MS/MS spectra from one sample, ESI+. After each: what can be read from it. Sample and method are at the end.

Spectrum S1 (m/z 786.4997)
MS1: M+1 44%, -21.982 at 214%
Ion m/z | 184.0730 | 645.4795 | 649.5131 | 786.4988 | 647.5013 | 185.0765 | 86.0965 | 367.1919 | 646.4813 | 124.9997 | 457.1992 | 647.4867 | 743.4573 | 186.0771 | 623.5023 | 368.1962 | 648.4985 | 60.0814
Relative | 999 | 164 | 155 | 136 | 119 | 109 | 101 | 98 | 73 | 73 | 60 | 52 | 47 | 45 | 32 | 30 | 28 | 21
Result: Ion formula probably C43H74NNaO8P+. Confidence 0.52. Retention 13.5 min. Energy setting: 15.
Peak assignments: m/z 86.0965 C5H12N+; m/z 367.1919 C23H27O4+; m/z 457.1992 C22H34O8P+; m/z 649.5131 C41H70NaO4+; m/z 786.4988 C43H74NNaO8P+ (precursor)

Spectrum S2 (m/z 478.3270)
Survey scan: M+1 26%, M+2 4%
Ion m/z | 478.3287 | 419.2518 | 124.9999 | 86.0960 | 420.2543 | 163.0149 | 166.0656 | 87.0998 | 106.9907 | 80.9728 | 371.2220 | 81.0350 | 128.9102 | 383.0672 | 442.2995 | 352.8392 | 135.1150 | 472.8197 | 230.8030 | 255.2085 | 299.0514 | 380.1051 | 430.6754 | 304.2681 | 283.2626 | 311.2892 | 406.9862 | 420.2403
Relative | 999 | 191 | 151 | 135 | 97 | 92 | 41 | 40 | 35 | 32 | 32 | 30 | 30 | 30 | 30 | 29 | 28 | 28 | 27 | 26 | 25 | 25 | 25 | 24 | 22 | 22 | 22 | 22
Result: Ion formula probably C24H49NO6P+. This scan alone may not settle the call. Retention 13.7 min. Energy setting: 15.

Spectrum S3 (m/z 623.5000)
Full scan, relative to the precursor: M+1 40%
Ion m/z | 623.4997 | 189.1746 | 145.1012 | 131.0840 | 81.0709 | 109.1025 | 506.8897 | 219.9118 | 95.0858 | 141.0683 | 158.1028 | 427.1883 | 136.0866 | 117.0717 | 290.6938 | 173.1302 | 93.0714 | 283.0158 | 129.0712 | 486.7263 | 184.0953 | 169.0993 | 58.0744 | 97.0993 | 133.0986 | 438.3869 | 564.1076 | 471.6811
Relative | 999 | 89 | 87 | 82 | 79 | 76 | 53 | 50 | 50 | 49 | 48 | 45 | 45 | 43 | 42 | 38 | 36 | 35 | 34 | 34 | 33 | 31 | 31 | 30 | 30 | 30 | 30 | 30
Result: Formula: undetermined. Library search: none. Retention 13.7 min. Energy setting: 15.

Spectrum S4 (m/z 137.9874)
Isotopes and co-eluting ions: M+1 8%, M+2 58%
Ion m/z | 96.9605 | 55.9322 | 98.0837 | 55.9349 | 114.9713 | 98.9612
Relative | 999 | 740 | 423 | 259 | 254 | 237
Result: Likely inorganic or metal-containing ion. Confidence 0.80. Retention 13.8 min. Energy setting: 15.

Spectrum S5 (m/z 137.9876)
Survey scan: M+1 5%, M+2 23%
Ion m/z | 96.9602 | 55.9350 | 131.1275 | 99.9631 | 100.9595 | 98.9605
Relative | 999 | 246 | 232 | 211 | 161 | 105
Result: Likely inorganic or metal-containing ion. Confidence 0.80. Retention 13.9 min. Energy setting: 15.

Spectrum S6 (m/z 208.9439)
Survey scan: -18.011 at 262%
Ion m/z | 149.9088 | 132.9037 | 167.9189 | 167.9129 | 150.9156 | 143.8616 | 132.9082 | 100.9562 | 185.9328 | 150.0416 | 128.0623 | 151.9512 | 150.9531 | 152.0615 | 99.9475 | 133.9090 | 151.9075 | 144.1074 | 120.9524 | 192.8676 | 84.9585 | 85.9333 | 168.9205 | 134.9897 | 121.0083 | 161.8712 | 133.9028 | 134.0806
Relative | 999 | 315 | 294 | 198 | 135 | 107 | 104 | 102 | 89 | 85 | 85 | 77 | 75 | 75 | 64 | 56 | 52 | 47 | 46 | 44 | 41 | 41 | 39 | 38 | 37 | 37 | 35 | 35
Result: Likely inorganic or metal-containing ion. This scan alone may not settle the call. Confidence 0.78. Retention 13.9 min. Energy setting: 15.

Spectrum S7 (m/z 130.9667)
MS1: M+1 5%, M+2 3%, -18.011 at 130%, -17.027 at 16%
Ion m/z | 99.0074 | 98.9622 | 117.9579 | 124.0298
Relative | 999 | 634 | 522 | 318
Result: Likely inorganic or metal-containing ion. This scan alone may not settle the call. Confidence 0.78. Retention 13.9 min. Energy setting: 15.

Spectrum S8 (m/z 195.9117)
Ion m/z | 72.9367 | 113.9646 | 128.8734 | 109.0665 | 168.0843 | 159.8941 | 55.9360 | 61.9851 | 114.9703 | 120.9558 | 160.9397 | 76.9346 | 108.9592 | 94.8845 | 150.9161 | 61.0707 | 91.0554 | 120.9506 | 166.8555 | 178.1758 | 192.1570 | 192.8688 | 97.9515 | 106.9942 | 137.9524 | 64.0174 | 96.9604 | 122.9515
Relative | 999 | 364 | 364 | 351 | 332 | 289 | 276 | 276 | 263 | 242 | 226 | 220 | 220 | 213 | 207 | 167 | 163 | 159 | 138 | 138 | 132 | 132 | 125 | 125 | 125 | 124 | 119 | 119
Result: Likely inorganic or metal-containing ion. This scan alone may not settle the call. Confidence 0.78. Retention 13.9 min. Energy setting: 15.

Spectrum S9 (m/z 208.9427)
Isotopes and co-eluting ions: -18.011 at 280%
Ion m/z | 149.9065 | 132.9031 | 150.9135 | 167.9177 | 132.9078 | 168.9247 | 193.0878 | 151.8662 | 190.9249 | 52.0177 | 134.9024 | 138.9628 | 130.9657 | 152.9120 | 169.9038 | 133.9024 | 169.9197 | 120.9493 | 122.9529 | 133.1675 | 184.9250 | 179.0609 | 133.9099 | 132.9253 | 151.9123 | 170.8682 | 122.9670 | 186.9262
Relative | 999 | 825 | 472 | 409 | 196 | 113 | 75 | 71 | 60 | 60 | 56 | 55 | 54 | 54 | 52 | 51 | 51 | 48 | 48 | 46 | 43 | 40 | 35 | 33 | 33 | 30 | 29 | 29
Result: Likely inorganic or metal-containing ion. Confidence 0.80. Retention 14.0 min. Energy setting: 15.

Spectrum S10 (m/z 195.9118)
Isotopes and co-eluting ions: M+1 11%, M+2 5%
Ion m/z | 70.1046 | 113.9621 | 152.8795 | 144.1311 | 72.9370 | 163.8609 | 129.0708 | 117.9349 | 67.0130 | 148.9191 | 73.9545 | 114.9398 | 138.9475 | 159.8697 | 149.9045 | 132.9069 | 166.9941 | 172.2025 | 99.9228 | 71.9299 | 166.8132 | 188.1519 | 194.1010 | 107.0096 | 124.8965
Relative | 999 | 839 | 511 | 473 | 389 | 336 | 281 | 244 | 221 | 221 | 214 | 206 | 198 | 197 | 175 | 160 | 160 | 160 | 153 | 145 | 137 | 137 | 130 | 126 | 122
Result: Likely inorganic or metal-containing ion. This scan alone may not settle the call. Confidence 0.78. Retention 14.0 min. Energy setting: 15.

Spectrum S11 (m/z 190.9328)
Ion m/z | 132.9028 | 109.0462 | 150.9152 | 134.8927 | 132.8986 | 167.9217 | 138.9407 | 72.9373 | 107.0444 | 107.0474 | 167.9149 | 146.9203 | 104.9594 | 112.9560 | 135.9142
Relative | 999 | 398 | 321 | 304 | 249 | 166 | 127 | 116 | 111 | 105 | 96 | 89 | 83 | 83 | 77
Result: Likely inorganic or metal-containing ion. This scan alone may not settle the call. Confidence 0.77. Retention 14.1 min. Energy setting: 15.

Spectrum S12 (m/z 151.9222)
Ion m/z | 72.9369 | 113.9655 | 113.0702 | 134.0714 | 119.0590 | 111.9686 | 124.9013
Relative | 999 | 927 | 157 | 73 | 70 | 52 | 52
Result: Likely inorganic or metal-containing ion. Confidence 0.80. Retention 14.1 min. Energy setting: 15.

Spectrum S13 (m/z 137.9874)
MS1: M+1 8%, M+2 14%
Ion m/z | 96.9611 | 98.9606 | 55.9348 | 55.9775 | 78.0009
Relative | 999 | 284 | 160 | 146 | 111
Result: Likely inorganic or metal-containing ion. This scan alone may not settle the call. Confidence 0.78. Retention 14.1 min. Energy setting: 15.

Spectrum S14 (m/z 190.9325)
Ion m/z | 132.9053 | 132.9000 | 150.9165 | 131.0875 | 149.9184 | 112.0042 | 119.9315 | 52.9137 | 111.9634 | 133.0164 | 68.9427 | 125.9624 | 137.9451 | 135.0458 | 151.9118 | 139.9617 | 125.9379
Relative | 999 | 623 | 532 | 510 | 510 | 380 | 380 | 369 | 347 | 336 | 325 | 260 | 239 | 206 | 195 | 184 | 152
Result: Likely inorganic or metal-containing ion. This scan alone may not settle the call. Confidence 0.78. Retention 14.2 min. Energy setting: 15.

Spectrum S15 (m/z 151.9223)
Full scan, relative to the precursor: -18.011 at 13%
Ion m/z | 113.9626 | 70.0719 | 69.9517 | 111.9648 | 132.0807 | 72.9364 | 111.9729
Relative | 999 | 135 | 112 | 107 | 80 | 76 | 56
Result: Likely inorganic or metal-containing ion. This scan alone may not settle the call. Confidence 0.78. Retention 14.2 min. Energy setting: 15.

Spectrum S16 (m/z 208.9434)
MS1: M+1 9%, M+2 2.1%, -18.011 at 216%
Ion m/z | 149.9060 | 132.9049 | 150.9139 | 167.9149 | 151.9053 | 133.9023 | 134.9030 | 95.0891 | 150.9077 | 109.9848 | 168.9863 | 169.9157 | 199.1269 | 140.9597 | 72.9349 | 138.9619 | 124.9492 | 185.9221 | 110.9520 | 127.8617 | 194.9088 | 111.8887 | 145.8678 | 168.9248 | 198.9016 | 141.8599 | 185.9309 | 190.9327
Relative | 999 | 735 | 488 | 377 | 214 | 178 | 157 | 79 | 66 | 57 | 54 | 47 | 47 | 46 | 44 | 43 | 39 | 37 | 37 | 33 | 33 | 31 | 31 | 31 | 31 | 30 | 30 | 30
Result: Likely inorganic or metal-containing ion. Confidence 0.80. Retention 14.3 min. Energy setting: 15.

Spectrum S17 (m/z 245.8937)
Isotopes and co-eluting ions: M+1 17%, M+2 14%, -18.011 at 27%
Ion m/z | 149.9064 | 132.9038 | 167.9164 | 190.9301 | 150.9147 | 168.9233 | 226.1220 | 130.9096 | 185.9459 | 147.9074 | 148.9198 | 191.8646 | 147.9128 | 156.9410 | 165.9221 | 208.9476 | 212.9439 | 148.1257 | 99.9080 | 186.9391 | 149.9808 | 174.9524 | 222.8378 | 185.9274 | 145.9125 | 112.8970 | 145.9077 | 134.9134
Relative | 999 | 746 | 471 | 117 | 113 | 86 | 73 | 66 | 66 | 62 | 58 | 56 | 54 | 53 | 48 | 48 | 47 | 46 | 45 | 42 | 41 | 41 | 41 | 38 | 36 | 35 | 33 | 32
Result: Likely inorganic or metal-containing ion. Confidence 0.80. Retention 14.4 min. Energy setting: 15.

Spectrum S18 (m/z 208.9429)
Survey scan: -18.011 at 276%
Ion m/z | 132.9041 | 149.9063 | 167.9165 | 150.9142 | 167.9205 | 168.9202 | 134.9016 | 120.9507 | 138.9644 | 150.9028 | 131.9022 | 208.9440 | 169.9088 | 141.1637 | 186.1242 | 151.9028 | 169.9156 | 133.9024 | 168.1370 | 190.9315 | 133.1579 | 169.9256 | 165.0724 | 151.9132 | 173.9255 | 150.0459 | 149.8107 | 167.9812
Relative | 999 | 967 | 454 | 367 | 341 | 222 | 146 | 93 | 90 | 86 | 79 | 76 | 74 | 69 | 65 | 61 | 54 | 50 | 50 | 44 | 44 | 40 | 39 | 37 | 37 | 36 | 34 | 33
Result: Likely inorganic or metal-containing ion. Confidence 0.80. Retention 14.4 min. Energy setting: 15.

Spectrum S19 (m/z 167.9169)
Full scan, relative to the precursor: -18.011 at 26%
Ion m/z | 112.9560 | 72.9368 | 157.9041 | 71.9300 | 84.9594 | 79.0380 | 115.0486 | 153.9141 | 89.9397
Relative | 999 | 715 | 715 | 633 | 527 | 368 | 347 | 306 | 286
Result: Likely inorganic or metal-containing ion. This scan alone may not settle the call. Confidence 0.78. Retention 14.4 min. Energy setting: 15.

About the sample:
MS platform: Waters SYNAPT G2-S
